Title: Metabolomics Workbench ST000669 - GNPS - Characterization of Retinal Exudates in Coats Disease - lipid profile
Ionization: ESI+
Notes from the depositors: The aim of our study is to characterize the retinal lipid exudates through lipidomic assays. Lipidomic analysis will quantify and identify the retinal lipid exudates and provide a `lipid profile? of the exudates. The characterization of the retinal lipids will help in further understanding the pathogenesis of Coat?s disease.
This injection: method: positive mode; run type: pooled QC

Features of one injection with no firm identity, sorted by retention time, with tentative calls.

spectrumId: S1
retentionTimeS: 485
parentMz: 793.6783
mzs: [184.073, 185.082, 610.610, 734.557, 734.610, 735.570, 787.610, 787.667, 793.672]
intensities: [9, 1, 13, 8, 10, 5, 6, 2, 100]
ion: ["C5H15NO4P+", null, "C39H80NO3+", null, "C41H85NO7P+", null, null, null, "precursor"]
Interpretation: Likely the lipid PC O-36:0 (C44H90NO7P, [M+NH4]+). Estimated probability 0.72.

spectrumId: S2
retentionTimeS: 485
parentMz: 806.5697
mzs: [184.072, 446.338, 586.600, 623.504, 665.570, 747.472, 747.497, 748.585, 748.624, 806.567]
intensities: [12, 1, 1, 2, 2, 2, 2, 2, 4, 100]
ion: ["C5H15NO4P+", "C24H49NO4P+", null, null, null, null, "C43H72O8P+", null, null, "precursor"]
Interpretation: Likely the lipid PC 38:6 (C46H80NO8P, [M+H]+). Estimated probability 0.76.

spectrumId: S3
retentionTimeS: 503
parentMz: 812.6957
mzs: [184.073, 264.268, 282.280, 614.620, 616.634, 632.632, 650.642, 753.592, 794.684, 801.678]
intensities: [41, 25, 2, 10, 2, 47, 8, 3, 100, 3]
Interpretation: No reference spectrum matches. No confident formula. Losses from the precursor: H2O to 794.684, C6H12O6 to 632.632.

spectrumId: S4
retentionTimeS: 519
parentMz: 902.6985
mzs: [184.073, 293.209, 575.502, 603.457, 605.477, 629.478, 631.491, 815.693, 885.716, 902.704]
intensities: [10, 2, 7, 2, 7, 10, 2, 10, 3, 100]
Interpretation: Ion formula probably C54H97NO7P+.

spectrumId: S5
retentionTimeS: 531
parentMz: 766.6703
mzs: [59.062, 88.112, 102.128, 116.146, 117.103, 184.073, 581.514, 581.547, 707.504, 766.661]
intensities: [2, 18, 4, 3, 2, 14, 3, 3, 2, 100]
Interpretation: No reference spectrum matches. No confident formula. Low-mass fragments fit 117.103 C5H13N2O+, 102.128 C6H16N+, 88.112 C5H14N+.

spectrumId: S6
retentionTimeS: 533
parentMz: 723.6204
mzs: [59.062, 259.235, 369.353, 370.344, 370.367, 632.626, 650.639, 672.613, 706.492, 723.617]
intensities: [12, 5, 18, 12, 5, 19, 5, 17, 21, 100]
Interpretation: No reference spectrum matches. No confident formula.

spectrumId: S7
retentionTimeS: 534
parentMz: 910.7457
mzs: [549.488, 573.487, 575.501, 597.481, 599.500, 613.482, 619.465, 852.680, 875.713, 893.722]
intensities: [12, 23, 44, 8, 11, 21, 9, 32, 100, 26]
ion: ["C35H65O4+", "C37H65O4+", "C37H67O4+", null, "C39H67O4+", "C39H65O5+", null, "C54H92O7+•", "C57H95O6+", "C57H97O7+"]
Interpretation: C57H100NO7+; most likely C57H96O7 as [M+NH4]+. No structure assigned. Estimated probability 0.90.

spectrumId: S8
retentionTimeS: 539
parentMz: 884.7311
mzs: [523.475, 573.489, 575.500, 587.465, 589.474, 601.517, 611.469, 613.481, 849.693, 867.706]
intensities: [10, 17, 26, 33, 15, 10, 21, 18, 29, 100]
ion: [null, "C37H65O4+", "C37H67O4+", "C37H63O5+", "C36H63NO5+•", "C39H69O4+", "C39H63O5+", "C39H65O5+", "C55H93O6+", "C55H95O7+"]
Interpretation: C55H98NO7+; most likely C55H94O7 as [M+NH4]+. No structure assigned. Likely class: Glycerolipids. Estimated probability 0.95.

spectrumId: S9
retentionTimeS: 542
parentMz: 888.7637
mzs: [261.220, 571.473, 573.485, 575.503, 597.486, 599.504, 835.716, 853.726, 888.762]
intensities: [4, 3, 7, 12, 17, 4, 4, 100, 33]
ion: [null, null, "C37H65O4+", "C37H67O4+", null, null, "C55H95O5+", "C55H97O6+", "precursor"]
Interpretation: C55H102NO7+; most likely C55H98O7 as [M+NH4]+. No structure assigned. Estimated probability 0.99.

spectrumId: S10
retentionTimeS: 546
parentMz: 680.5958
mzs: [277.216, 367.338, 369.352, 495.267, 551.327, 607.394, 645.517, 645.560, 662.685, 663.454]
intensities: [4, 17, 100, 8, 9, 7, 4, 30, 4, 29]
ion: ["C18H29O2+", "C27H43+", "C27H45+", null, null, null, null, "C45H73O2+", null, null]
Interpretation: C45H78NO3+; most likely C45H74O3 as [M+NH4]+. No structure assigned. Likely class: Steroids and steroid derivatives. Estimated probability 0.99.

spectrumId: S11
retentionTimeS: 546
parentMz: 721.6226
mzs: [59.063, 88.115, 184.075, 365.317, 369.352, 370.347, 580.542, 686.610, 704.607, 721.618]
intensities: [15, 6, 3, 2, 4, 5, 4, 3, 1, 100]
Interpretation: The ion is C47H81N2O3+. This ion alone may not settle the call.

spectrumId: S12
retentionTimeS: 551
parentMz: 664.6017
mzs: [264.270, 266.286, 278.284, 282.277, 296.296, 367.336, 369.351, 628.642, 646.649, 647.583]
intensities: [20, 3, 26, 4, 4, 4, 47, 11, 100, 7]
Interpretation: The ion is C45H78NO2+.

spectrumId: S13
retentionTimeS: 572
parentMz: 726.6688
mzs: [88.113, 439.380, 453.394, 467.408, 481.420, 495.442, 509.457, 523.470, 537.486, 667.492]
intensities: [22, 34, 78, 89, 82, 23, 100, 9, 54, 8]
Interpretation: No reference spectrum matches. Ranked ion formulas (unconfirmed): C43H88N3O5+ (85% of fragment height). Low-mass fragments fit 88.113 C5H14N+.

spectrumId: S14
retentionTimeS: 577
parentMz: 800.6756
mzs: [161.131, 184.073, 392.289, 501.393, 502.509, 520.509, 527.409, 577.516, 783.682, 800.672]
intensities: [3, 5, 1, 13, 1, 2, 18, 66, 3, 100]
ion: [null, null, null, "C32H53O4+", null, null, "C34H55O4+", "C37H69O4+", null, "precursor"]
Interpretation: Ion formula probably C50H90NO6+.

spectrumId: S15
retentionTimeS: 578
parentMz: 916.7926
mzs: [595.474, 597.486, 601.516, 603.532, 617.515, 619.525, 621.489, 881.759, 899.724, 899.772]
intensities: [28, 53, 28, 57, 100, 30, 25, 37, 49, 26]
ion: [null, null, "C39H69O4+", "C39H71O4+", "C39H69O5+", "C39H71O5+", null, "C57H101O6+", null, "C57H103O7+"]
Interpretation: C57H106NO7+; most likely C57H102O7 as [M+NH4]+. No structure assigned. Likely class: Glycerolipids. Estimated probability 0.97.
